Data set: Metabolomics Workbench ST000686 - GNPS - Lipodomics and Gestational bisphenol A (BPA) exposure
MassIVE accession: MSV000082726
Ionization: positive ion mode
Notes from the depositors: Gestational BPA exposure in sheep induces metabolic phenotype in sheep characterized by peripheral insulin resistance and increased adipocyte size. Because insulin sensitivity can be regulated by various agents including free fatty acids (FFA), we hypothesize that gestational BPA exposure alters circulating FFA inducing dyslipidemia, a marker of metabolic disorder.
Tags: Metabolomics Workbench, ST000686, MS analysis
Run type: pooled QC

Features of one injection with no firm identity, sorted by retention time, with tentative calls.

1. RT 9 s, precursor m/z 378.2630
378.264 30 precursor
279.090 3
276.959 2
275.976 5
275.011 2
274.974 5
258.954 4
258.003 4
257.967 24
256.963 28
214.953 15
100.112 100 C6H14N+
83.086 8 C6H11+
55.056 3
Identity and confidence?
Likely formula C22H35NO4 ([M+H]+, ion C22H36NO4+).
Chance of each structure for C22H35NO4 [M+H]+: CCCCCCCCOC(=O)c1ccccc1C(=O)OCCN(CC)CC 17%; not listed 83%

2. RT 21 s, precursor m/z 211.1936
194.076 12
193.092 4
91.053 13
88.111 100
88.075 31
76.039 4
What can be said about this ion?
Ranked ion formulas (unconfirmed): C11H23N4+ (score 0.27, explains 70%). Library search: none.

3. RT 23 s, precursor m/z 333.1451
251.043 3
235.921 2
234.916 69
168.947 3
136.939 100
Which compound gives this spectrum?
Composition C17H21N2O5+; not identified further. A better scan would help confirm this. Much of the strong signal is not assigned to this ion.

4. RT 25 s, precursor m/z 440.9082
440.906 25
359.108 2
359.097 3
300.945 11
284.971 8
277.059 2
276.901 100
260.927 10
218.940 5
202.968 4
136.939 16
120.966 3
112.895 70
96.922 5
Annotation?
Reads as inorganic or metal-containing ion.

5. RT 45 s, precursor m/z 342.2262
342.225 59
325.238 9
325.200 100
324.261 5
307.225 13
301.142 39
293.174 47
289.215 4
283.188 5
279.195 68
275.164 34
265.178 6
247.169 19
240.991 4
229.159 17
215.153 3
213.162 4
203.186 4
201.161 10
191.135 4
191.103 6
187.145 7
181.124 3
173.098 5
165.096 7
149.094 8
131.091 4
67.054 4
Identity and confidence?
Mass differences fit NH3 to 325.200. Ranked ion formulas (unconfirmed): C18H32NO5+ (score 0.48, explains 58%). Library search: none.

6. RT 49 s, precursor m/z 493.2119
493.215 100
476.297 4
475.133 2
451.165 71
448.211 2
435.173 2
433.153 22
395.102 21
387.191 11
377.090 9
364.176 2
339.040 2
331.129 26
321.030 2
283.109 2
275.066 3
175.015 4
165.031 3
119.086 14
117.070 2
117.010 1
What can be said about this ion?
Mass differences fit C3H6 to 451.165. Fragments with one fitting formula: 119.086 C9H11+. No formula scored well. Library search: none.

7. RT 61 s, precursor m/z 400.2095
400.210 61 precursor
383.280 2
383.186 2
351.258 3
344.135 18
343.131 4
333.243 3
288.072 4
233.118 10 C14H17O3+ loss of C9H13NO2
228.048 2
187.112 11 C13H15O+
175.017 3
169.100 3
159.117 6 C12H15+
133.064 14 C9H9O+
120.088 4
119.086 10 C9H11+
88.113 76
88.076 100
Annotation?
Tentative composition C23H30NO5+. A better scan would help confirm this.

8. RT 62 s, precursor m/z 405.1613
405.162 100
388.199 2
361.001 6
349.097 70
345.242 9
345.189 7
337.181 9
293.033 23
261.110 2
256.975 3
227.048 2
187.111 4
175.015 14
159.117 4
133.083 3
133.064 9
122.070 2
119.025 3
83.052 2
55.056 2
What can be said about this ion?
Mass differences fit C4H8 to 349.097. Fragments with one fitting formula: 159.117 C12H15+. No formula scored well. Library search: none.

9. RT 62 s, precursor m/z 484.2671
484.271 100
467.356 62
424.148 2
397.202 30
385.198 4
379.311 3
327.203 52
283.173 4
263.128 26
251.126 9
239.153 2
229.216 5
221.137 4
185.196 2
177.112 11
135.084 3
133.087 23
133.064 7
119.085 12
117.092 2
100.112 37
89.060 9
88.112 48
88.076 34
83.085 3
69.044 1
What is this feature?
Fragments with one fitting formula: 119.085 C9H11+, 100.112 C6H14N+, 89.060 C4H9O2+, 88.112 C5H14N+, 88.076 C4H10NO+, 83.085 C6H11+. No formula scored well. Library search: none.

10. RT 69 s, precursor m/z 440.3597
440.356 100 precursor
423.331 75 C22H47O7+ loss of NH3
405.342 3
380.883 4
339.222 4
339.211 2
283.175 43 C12H27O7+ loss of C10H23N
261.114 2
229.213 3
221.139 2
195.122 2
185.188 2
177.112 14 C8H17O4+
133.086 12 C6H13O3+
120.090 2
119.089 2
102.131 2
100.112 5
89.060 12 C4H9O2+
85.103 2
71.088 2
Annotation?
[M+NH4]+ of C22H46O7; a weak lead is CCCCCCCCCCOCCOCCOCCOCCOCCOCCO or something close to it.
Chance of each structure for C22H46O7 [M+NH4]+: CCCCCCCCCCOCCOCCOCCOCCOCCOCCO 59%; CC(C)CCCCCCCOCCOCCOCCOCCOCCOCCO 5%; CCCCCC(CCC)COCCOCCOCCOCCOCCOCCO 3%; not listed 33%

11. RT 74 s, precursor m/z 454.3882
454.386 55 precursor
437.348 12
419.359 10
413.260 3
401.337 15
394.220 10
383.331 85 C27H43O+ loss of H9NO3
365.318 100 C27H41+ loss of H11NO4
283.239 4
283.176 8
255.208 6
253.192 5
227.180 4 C17H23+
213.160 3
184.070 3
119.082 3
104.108 4
Which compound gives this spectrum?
Likely formula C27H48O4 ([M+NH4]+, ion C27H52NO4+). Likely class: Steroids and steroid derivatives. A better scan would help confirm this.
Chance of each structure for C27H48O4 [M+NH4]+: 5beta-cholestane-3alpha,7alpha,12alpha,26-tetrol, CC(CO)CCCC(C)C1CCC2C3C(O)CC4CC(O)CCC4(C)C3CC(O)C12C 9%; Cholestane-3,7,12,25-tetrol, CC(CCCC(C)(C)O)C1CCC2C3C(O)CC4CC(O)CCC4(C)C3CC(O)C12C 7%; 5beta-Cholestane-3alpha,7alpha,12alpha,23-tetrol, CC(C)CC(O)CC(C)C1CCC2C3C(O)CC4CC(O)CCC4(C)C3CC(O)C12C 5%; 5beta-cholestane-3alpha,7alpha,12alpha,24-tetrol, CC(C)C(O)CCC(C)C1CCC2C3C(O)CC4CC(O)CCC4(C)C3CC(O)C12C 3%; not listed 76%

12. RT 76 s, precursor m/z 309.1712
309.174 21
292.250 10
291.229 13
291.158 10 C17H23O4+ loss of H2O
281.209 16
277.178 7
249.110 36 C14H17O4+ loss of C3H8O
231.101 55 C14H15O3+ loss of C3H10O2
221.190 5 C15H25O+ loss of C2O4
221.116 3
201.090 9
193.120 11
187.113 4
172.084 6
165.055 5 C9H9O3+ loss of C8H16O2
159.118 17 C12H15+ loss of C5H10O5
159.080 5 C11H11O+ loss of C6H14O4
144.092 6
141.091 8 C8H13O2+ loss of C9H12O3
133.099 5
133.064 100 C9H9O+ loss of C8H16O4
131.085 6 C10H11+ loss of C7H14O5
123.083 4
105.072 7
99.047 3
95.087 7
93.070 3
81.073 4
Best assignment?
Likely formula C17H24O5 ([M+H]+, ion C17H25O5+).

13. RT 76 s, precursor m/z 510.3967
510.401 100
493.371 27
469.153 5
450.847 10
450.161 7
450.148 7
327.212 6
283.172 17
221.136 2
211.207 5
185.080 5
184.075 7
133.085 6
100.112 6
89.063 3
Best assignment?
Mass differences fit NH3 to 493.371. Fragments with one fitting formula: 100.112 C6H14N+. No formula scored well. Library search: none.

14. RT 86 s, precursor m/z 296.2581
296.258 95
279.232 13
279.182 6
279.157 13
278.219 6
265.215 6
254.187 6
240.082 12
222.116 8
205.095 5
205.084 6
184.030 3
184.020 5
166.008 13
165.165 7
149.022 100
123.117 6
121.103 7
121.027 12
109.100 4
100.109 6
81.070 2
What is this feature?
Tentative composition C18H34NO2+. This spectrum alone may not be enough to confirm it.

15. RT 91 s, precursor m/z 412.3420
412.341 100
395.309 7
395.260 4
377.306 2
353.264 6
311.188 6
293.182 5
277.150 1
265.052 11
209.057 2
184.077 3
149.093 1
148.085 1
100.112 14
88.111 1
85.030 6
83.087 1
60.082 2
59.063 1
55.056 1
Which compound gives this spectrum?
Mass differences fit H2O + NH3 to 377.306. Fragments with one fitting formula: 100.112 C6H14N+. No formula scored well. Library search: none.

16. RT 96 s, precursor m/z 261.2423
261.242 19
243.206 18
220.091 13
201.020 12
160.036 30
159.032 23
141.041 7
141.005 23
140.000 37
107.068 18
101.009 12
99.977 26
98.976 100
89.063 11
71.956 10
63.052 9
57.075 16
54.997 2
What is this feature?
Tentative composition C15H33O3+. This spectrum alone may not be enough to confirm it.

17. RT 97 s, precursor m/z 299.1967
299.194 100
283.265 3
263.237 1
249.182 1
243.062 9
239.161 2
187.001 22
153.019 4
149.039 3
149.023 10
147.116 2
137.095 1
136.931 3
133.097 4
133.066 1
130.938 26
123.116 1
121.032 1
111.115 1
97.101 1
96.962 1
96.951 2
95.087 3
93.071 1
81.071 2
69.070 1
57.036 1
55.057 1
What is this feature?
Fragments with one fitting formula: 147.116 C11H15+, 81.071 C6H9+. No formula scored well. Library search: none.

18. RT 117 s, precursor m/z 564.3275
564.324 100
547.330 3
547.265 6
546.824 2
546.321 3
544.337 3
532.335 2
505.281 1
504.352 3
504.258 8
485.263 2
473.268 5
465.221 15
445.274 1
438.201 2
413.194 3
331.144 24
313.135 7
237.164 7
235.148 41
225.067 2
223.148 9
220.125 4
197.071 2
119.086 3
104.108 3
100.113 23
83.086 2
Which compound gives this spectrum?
Fragments with one fitting formula: 119.086 C9H11+, 104.108 C5H14NO+, 100.113 C6H14N+. No formula scored well. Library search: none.

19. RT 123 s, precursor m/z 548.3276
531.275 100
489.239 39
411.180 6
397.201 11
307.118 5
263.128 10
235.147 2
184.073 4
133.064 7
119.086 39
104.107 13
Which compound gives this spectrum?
Fragments with one fitting formula: 119.086 C9H11+, 104.107 C5H14NO+. No formula scored well. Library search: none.
